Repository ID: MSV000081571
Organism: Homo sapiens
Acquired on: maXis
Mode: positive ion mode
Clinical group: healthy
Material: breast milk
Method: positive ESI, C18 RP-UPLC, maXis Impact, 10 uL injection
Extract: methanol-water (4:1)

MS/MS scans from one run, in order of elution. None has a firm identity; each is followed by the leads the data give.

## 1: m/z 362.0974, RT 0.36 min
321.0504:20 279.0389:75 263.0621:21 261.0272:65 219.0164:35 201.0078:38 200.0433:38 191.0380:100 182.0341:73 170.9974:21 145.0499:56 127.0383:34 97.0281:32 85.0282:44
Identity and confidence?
Precursor loses C6H12O6 to 182.0341. Fragments with one fitting formula: 97.0281 C5H5O2+, 85.0282 C4H5O2+. Formula: undetermined. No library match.

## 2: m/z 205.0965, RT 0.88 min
188.0741:15 170.0599:18[C11H8NO+ loss of H2O + NH3] 147.0575:8 146.0611:56 144.0800:55[C10H10N+ loss of CH3NO2] 143.0720:24[C10H9N+•] 142.0658:23[C10H8N+ loss of CH5NO2] 132.0783:48 130.0632:13 119.0692:12 118.0656:100[C8H8N+ loss of C3H5NO2] 117.0563:23[C8H7N+•] 115.0544:33[C9H7+ loss of C2H6N2O2] 93.0686:12
Annotation?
Ion C11H13N2O2+, likely [M+H]+ of C11H12N2O2; structure open. This scan alone may not settle the call. Confidence 0.92.
Ranked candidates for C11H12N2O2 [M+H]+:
0.30 Tryptophan, NC(Cc1c[nH]c2ccccc12)C(=O)O
0.70 none of these

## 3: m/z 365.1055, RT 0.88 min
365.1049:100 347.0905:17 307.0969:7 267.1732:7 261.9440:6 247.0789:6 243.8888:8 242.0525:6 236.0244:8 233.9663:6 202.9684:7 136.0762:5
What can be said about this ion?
The ion is C12H22NaO11+. This scan alone may not settle the call.

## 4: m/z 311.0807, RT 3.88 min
311.0804:16[precursor] 245.1032:13[C12H13N4O2+ loss of H2O2S] 230.0814:7 218.0231:9[C6H8N3O4S+ (*S(=O)(=O)Nc1cc(OC)nc(OC)n1)] 173.0580:15[C9H7N3O+•] 157.0800:9 156.0763:100[C6H10N3O2+ (*Nc1cc(OC)nc(OC)n1)] 156.0108:24[C6H6NO2S+ (*S(=O)(=O)c1ccc(N)cc1)] 155.0679:7 154.0608:14[C6H8N3O2+ (*Nc1cc(OC)nc(OC)n1)] 141.0525:9 127.0500:4[C5H7N2O2+ loss of C7H8N2O2S] 108.0447:41[C6H6NO+] 92.0499:8[C6H6N+ (*c1ccc(N)cc1)]
Annotation?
Likely Sulfadimethoxine, COc1cc(NS(=O)(=O)c2ccc(N)cc2)nc(OC)n1 (C12H14N4O4S, [M+H]+). Class: Benzene and substituted derivatives. Confidence 0.78.
Ranked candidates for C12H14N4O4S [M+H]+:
0.78 Sulfadimethoxine, COc1cc(NS(=O)(=O)c2ccc(N)cc2)nc(OC)n1
0.09 sulphamoprine, COc1cc(OC)nc(NS(=O)(=O)c2ccc(N)cc2)n1
0.05 Sulfadoxine, COc1ncnc(NS(=O)(=O)c2ccc(N)cc2)c1OC
0.08 none of these

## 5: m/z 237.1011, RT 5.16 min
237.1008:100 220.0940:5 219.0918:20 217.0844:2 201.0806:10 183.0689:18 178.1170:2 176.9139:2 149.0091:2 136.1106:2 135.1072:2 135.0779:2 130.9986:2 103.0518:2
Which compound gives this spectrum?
Tentative composition C15H13N2O+. This scan alone may not settle the call.

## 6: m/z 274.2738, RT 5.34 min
274.2740:100[precursor] 265.1404:3 256.2640:38[C16H34NO+ loss of H2O] 237.1085:4 235.0224:4 234.0374:3 230.2472:4[C14H32NO+ loss of C2H4O] 225.0627:3 220.9633:3 212.9543:3 202.9927:3 106.0825:10 105.0714:4 102.0887:3
Which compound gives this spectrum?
Ion C16H36NO2+, likely [M+H]+ of C16H35NO2; structure open. Confidence 0.84.
Ranked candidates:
0.19 Palmitic acid, CCCCCCCCCCCCCCCC(=O)O as [M+NH4]+
0.10 Lauryldiethanolamine, CCCCCCCCCCCCN(CCO)CCO as [M+H]+
0.71 none of these

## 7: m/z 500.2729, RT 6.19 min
500.2725:17[precursor] 457.2334:27[C21H39NaO7P+ loss of C2H5N] 377.2595:8 374.0120:7 338.2805:24 337.2729:100[C21H37O3+ loss of C2H7NNaO4P] 337.1999:7 329.1266:8 265.1334:10 263.2361:14[C18H31O+] 194.9990:22 164.0080:35[C2H8NNaO4P+] 123.1160:7[C9H15+] 120.9646:11
Identity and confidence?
Likely the lipid LPE 18:2 (C23H44NO7P, [M+Na]+). Confidence 0.84.

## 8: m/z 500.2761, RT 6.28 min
500.2707:16[precursor] 474.1981:5 473.1938:12 459.2351:5 458.2392:16 457.2329:100[C21H39NaO7P+ loss of C2H5N] 439.2219:16[C21H37NaO6P+ loss of C2H7NO] 377.2647:9[C21H38NaO4+ loss of C2H6NO3P] 338.2808:19 337.2737:42[C21H37O3+ loss of C2H7NNaO4P] 246.9846:7 195.0009:10 176.9965:5 137.1362:6
Which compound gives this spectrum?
Likely the lipid LPE 18:2 (C23H44NO7P, [M+Na]+). This scan alone may not settle the call. Confidence 0.71.

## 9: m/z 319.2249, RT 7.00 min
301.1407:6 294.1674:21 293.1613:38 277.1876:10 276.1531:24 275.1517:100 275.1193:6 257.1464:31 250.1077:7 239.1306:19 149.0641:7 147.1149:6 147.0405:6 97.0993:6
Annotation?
Tentative composition C18H32NaO3+. Another ion of the same compound would help confirm this. Some main peaks are unassigned, so the spectrum may be mixed.

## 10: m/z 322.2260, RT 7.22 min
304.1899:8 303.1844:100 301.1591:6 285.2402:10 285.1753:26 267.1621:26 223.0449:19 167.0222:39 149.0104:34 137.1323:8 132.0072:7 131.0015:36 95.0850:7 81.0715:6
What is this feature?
Fragments with one fitting formula: 137.1323 C10H17+, 95.0850 C7H11+. Formula: undetermined. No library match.

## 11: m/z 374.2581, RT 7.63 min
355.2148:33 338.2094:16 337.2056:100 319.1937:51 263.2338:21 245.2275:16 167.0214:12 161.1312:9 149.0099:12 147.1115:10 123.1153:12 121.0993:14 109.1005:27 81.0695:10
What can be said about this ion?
Fragments with one fitting formula: 109.1005 C8H13+, 81.0695 C6H9+. Formula: undetermined. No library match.

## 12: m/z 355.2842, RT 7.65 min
263.2361:89[C18H31O+ loss of C3H8O3] 245.2271:37[C18H29+ loss of C3H10O4] 189.1623:26 175.1478:34[C13H19+ loss of C8H20O4] 161.1323:30[C12H17+ loss of C9H22O4] 147.1156:36 135.1155:26 133.1023:26 121.1006:32[C9H13+] 109.1014:54[C8H13+] 107.0869:33 105.0708:32 95.0859:100[C7H11+] 91.0549:25[C7H7+]
Identity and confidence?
Ion C21H39O4+, likely [M+H]+ of C21H38O4; structure open. Confidence 0.93.

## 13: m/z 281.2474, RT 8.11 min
245.2258:53[C18H29+ loss of 2 H2O] 175.1478:30 163.1451:30 161.1318:67 147.1179:53 135.1172:34[C10H15+ loss of C8H18O2] 133.1012:100[C10H13+ loss of C8H20O2] 121.1015:52[C9H13+ loss of C9H20O2] 119.0857:85[C9H11+ loss of C9H22O2] 109.1012:60[C8H13+ loss of C10H20O2] 107.0859:100[C8H11+ loss of C10H22O2] 105.0714:66 95.0866:99 91.0554:61
Annotation?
Ion C18H33O2+, likely [M+H]+ of C18H32O2; structure open. Confidence 0.79.

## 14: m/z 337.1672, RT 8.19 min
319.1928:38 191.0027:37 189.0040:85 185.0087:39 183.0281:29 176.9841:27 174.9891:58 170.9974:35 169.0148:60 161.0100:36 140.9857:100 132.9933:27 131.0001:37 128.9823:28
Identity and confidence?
Likely metal adduct ion. Confidence 0.71.

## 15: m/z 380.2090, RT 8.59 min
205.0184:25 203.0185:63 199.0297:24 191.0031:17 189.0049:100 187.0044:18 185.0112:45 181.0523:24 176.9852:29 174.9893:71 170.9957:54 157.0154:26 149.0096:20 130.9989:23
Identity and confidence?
Likely metal adduct ion. Confidence 0.60.

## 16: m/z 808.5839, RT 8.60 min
808.5841:100[precursor] 750.5723:15 750.5151:29[C41H76NaO8P+•] 749.5084:70[C41H75NaO8P+ loss of C3H9N] 627.5334:11 626.5818:17 626.5207:35 625.5172:81 604.5405:11 603.5299:20[C37H72NaO4+] 207.9985:11[C3H8NNaO6P+] 184.0736:20 164.9932:14[C2H7NaO5P+] 146.9817:82[C2H5NaO4P+]
Best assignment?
The ion is C44H84NNaO8P+. Class: Glycerophospholipids. Confidence 0.95.

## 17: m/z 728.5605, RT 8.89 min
392.2859:11 390.2810:7 367.3207:10[C23H43O3+] 365.3012:5 339.2865:23 338.2784:8 337.2729:75[C21H37O3+] 307.2958:8 294.3275:5 293.2074:5 266.2820:6 184.0733:100[C5H15NO4P+] 122.1010:5 95.0842:6
Best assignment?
The ion is C41H79NO7P+. Class: Glycerophospholipids. This scan alone may not settle the call. Confidence 0.95.

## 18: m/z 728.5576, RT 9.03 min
393.3058:7 392.2902:13 366.2961:6 340.2901:7 339.2892:34[C21H39O3+] 338.2758:5 337.2717:59 307.2961:10 306.2780:7[C20H36NO+] 295.3221:6 185.0735:16 184.0738:100[C5H15NO4P+] 175.1536:5 104.1153:6
Annotation?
The ion is C41H79NO7P+. Class: Glycerophospholipids. This scan alone may not settle the call. Confidence 0.97.

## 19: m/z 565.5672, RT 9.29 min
565.5668:4[precursor] 563.3635:3 377.0837:3 328.3393:4 327.3373:20[C20H43N2O+] 311.3108:14 310.3094:78[C20H40NO+] 309.3243:11 300.3117:4 299.3013:18 283.2832:25 282.2790:100[C18H36NO+] 281.2954:19[C18H37N2+] 201.1261:4
Which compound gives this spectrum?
[M+H]+ of C36H72N2O2; probably N-[2-(hexadecanoylamino)ethyl]octadecanamide, CCCCCCCCCCCCCCCCCC(=O)NCCNC(=O)CCCCCCCCCCCCCCC or a near isomer. Class: Fatty Acyls. This scan alone may not settle the call. Confidence 0.74.
Ranked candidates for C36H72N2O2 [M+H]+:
0.74 N-[2-(hexadecanoylamino)ethyl]octadecanamide, CCCCCCCCCCCCCCCCCC(=O)NCCNC(=O)CCCCCCCCCCCCCCC
0.26 none of these

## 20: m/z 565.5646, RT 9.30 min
565.5643:6[precursor] 381.3281:3 328.3425:5 327.3359:23[C20H43N2O+] 311.3153:21 310.3113:100[C20H40NO+] 309.3262:23[C20H41N2+] 299.3034:18 284.2846:4 283.2824:19 282.3341:5 282.2789:98[C18H36NO+] 281.2957:10[C18H37N2+] 253.1430:3
Best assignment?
[M+H]+ of C36H72N2O2; a weak lead is N-[2-(hexadecanoylamino)ethyl]octadecanamide, CCCCCCCCCCCCCCCCCC(=O)NCCNC(=O)CCCCCCCCCCCCCCC or something close to it. This scan alone may not settle the call. Confidence 0.68.
Ranked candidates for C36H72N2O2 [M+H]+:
0.68 N-[2-(hexadecanoylamino)ethyl]octadecanamide, CCCCCCCCCCCCCCCCCC(=O)NCCNC(=O)CCCCCCCCCCCCCCC
0.32 none of these

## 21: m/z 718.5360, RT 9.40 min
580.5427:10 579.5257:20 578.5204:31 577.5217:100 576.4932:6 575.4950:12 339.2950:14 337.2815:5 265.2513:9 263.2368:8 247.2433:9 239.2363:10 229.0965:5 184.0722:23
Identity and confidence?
The ion is C39H77NO8P+.

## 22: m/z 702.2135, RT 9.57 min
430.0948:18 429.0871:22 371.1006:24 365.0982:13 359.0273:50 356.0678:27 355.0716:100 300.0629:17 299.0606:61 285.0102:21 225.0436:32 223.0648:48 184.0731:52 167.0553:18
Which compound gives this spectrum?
Likely siloxane background ion. Confidence 0.95.

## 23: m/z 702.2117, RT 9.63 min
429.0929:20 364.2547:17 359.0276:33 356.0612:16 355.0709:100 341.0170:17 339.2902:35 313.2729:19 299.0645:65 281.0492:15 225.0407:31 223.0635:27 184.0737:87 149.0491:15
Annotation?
Formula: undetermined. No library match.

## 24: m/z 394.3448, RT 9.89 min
394.3465:100[precursor] 323.2553:3 322.2532:11[C23H32N+ loss of C5H12] 251.1651:1 243.0092:1 228.1450:1 210.1018:1 197.1963:1 135.1233:1 135.0978:2 134.0961:17[C9H12N+] 123.0834:1 107.0844:1 106.0666:1
Identity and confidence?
[M+H]+ of C28H43N; a weak lead is DODPA, CC(C)(C)CC(C)(C)c1ccc(Nc2ccc(C(C)(C)CC(C)(C)C)cc2)cc1 or something close to it. This scan alone may not settle the call. Confidence 0.63.
Ranked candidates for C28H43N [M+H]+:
0.43 DODPA, CC(C)(C)CC(C)(C)c1ccc(Nc2ccc(C(C)(C)CC(C)(C)C)cc2)cc1
0.06 CCC(C)CC(C)(C)c1ccc(Nc2ccc(C(C)(C)CC(C)(C)C)cc2)cc1
0.51 none of these

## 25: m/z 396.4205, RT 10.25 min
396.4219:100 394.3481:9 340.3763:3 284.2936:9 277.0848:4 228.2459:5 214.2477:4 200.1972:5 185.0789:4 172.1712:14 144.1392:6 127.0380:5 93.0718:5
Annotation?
The ion is C26H54NO+. This scan alone may not settle the call.

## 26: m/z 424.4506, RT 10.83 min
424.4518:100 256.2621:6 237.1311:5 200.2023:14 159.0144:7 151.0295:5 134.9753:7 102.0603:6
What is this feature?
The ion is C28H58NO+. This scan alone may not settle the call.

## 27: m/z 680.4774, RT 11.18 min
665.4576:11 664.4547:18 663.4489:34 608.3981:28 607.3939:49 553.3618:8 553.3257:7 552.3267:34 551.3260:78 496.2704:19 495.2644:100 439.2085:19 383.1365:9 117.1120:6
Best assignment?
Likely Tris(2,4-di-tert-butylphenyl)phosphate, CC(C)(C)c1ccc(OP(=O)(Oc2ccc(C(C)(C)C)cc2C(C)(C)C)Oc2ccc(C(C)(C)C)cc2C(C)(C)C)c(C(C)(C)C)c1 (C42H63O4P, [M+NH4]+).

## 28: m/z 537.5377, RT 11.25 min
535.3147:2 390.9911:2 362.9893:2 310.3115:5 309.3192:2 300.3025:3 299.3083:17 284.2848:3 283.2859:18 282.2793:100[C18H36NO+] 281.2948:30[C18H37N2+] 201.0812:2 177.1040:3 115.9631:3
Annotation?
[M+H]+ of C34H68N2O2; a weak lead is N-[2-(hexadecanoylamino)ethyl]hexadecanamide, CCCCCCCCCCCCCCCC(=O)NCCNC(=O)CCCCCCCCCCCCCCC or something close to it. Class: Fatty Acyls. Confidence 0.68.
Ranked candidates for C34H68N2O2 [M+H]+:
0.68 N-[2-(hexadecanoylamino)ethyl]hexadecanamide, CCCCCCCCCCCCCCCC(=O)NCCNC(=O)CCCCCCCCCCCCCCC
0.32 none of these

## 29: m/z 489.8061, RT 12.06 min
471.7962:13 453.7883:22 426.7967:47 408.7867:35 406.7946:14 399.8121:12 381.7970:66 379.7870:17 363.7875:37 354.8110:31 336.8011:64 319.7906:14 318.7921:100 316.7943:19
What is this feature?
Likely inorganic or metal-containing ion. Confidence 0.80.

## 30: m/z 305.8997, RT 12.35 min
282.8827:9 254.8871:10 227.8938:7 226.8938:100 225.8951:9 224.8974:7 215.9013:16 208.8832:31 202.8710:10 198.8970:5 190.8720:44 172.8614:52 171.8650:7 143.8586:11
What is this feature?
Likely inorganic or metal-containing ion. Confidence 0.80.

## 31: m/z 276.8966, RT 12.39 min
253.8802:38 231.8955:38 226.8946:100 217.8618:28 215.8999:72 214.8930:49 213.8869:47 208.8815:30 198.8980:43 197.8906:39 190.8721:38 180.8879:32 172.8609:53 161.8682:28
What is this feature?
Likely inorganic or metal-containing ion. Confidence 0.80.
